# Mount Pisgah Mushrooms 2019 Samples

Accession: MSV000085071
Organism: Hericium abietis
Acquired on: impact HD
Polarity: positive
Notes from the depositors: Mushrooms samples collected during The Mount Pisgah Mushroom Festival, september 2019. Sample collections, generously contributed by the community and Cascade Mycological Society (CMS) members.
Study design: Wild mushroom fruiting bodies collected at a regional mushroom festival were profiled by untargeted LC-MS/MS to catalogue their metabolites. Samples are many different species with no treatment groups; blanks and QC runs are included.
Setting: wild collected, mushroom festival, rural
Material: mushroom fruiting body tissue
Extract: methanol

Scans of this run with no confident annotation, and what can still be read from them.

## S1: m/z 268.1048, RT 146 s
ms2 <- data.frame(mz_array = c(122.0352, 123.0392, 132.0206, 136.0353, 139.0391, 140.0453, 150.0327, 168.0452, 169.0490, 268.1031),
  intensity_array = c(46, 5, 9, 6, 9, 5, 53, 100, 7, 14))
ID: Small ions: 140.0453 C5H6N3O2+. No confident formula. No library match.

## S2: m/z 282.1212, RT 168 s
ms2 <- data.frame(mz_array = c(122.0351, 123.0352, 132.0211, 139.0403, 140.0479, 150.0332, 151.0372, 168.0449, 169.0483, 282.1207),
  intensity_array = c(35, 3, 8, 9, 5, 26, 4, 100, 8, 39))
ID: No confident formula. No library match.

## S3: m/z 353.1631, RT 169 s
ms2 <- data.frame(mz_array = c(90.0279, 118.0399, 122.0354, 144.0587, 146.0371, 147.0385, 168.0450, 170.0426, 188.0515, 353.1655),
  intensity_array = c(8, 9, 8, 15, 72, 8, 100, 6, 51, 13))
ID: Ranked ion formulas (unconfirmed): C16H22FN4O4+ (score 0.69, explains 83%). Top candidate: [M+H]+ of C16H21FN4O4. Under C16H22FN4O4+: peaks explained: 188.0515 C11H7FNO+, 118.0399 C6H4N3+. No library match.

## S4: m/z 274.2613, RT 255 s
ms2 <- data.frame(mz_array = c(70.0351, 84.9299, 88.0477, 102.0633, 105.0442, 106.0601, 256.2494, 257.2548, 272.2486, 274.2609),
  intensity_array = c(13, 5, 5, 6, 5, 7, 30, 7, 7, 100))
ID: Neutral losses: H2O to 256.2494. No confident formula. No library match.

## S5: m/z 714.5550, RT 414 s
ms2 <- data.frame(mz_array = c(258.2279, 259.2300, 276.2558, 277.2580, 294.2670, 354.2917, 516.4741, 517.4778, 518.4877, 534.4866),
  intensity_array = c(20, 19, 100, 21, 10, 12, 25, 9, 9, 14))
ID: Ion formula probably C40H76NO9+.

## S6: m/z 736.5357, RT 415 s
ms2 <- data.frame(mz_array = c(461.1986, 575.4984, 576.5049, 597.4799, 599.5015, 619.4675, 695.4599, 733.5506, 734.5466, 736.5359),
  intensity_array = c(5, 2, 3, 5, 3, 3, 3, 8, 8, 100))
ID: Ion formula probably C40H75NNaO9+. Another ion of the same compound would help confirm this.

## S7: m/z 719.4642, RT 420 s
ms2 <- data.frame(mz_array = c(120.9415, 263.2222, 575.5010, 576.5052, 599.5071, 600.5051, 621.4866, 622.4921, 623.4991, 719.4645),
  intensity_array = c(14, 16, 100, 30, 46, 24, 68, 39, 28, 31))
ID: Ion formula probably C39H69NaO8P+. This scan alone may not settle the call.

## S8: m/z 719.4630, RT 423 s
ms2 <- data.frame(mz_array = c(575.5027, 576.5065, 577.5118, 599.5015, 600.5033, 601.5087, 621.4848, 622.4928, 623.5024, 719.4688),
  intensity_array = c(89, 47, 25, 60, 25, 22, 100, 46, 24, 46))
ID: Ion C39H69NaO8P+, likely [M+Na]+ of C39H69O8P; structure open. Likely class: Glycerophospholipids. This scan alone may not settle the call. Confidence 0.84.
Peak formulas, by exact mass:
- 599.5015 C37H68NaO4+ (loss of C2HO4P)
- 621.4848 C39H66NaO4+ (loss of H3PO4)
- 622.4928 C39H67NaO4+•
- 623.5024 C39H68NaO4+ (loss of HO4P)
- 719.4688 precursor

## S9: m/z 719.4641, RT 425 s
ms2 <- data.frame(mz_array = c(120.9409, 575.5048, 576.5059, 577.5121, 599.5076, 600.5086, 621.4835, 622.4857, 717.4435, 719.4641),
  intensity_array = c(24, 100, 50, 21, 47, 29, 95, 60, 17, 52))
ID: Ion formula probably C39H69NaO8P+. This scan alone may not settle the call.

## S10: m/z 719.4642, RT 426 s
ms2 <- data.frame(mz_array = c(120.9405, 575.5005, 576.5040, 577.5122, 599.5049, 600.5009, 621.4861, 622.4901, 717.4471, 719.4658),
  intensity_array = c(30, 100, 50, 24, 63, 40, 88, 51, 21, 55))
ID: Ion formula probably C39H69NaO8P+. This scan alone may not settle the call.

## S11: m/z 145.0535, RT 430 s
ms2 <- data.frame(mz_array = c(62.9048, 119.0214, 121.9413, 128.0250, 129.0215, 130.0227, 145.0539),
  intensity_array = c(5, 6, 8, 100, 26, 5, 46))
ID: Ion formula probably C6H10ClN2+. This scan alone may not settle the call.

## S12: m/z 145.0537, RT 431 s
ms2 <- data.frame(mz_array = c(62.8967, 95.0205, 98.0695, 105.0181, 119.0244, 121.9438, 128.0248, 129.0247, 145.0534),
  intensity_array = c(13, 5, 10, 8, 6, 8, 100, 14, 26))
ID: Ion formula probably C6H10ClN2+. This scan alone may not settle the call.

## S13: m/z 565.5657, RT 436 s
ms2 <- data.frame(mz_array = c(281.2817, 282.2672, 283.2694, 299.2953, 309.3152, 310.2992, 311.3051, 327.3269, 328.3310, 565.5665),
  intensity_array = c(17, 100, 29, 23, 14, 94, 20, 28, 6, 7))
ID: Ranked ion formulas (unconfirmed): C36H73N2O2+ (score 0.21, explains 59%). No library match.

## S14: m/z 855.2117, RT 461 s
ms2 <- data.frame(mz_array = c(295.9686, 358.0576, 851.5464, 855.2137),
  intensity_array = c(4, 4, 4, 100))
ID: Ion formula probably C42H40NaO18+. This scan alone may not settle the call.

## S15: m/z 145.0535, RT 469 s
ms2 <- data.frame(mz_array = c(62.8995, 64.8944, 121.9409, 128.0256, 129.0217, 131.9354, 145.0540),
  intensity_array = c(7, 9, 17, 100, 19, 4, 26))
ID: Neutral losses: NH3 to 128.0256. Ranked ion formulas (unconfirmed): C6H10ClN2+ (score 0.09, explains 55%). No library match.

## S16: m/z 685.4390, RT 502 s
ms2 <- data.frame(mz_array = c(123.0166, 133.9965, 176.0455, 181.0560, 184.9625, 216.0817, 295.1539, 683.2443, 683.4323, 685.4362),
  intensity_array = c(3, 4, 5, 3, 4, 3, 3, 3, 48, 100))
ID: Ion formula probably C42H63NaO4P+. Another ion of the same compound would help confirm this.

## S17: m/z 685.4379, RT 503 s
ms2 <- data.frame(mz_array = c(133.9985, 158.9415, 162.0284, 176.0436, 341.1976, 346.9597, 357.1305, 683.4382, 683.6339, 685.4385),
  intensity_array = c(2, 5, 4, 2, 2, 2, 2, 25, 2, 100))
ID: Ion formula probably C42H63NaO4P+. Another ion of the same compound would help confirm this.

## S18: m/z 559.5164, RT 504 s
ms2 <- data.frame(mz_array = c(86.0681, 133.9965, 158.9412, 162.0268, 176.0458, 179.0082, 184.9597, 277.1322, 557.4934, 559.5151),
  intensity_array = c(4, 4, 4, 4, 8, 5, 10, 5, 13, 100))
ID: Likely inorganic or metal-containing ion. This scan alone may not settle the call. Confidence 0.74.

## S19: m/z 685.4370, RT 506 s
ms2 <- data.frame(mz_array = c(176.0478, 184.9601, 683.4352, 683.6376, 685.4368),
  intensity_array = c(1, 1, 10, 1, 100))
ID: The ion is C42H63NaO4P+. Another ion of the same compound would help confirm this.

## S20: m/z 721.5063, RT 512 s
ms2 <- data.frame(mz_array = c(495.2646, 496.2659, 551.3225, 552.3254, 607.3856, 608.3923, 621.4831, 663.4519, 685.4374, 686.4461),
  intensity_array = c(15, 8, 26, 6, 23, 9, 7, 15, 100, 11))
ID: Ion formula probably C44H70N2O4P+. Another ion of the same compound would help confirm this. Much of the strong signal is not assigned to this ion.

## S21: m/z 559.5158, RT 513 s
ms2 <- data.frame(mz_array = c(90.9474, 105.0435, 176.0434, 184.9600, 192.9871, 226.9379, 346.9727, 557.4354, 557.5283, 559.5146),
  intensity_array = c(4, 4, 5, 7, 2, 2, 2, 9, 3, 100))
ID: Likely inorganic or metal-containing ion. This scan alone may not settle the call. Confidence 0.78.

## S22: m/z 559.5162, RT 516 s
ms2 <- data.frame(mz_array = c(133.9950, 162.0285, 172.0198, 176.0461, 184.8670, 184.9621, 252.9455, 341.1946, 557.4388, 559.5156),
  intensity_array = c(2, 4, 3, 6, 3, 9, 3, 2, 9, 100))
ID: Likely inorganic or metal-containing ion. This scan alone may not settle the call. Confidence 0.78.

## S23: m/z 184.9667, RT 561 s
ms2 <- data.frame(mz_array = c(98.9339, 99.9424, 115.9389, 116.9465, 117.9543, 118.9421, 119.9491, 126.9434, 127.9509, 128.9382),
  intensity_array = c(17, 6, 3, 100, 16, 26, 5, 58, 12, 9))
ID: Likely inorganic or metal-containing ion. Confidence 0.80.

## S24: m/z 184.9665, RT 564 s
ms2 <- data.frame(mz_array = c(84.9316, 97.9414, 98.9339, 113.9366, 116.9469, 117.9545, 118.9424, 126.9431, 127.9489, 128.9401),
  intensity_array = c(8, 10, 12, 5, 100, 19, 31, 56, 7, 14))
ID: Likely inorganic or metal-containing ion. Confidence 0.80.
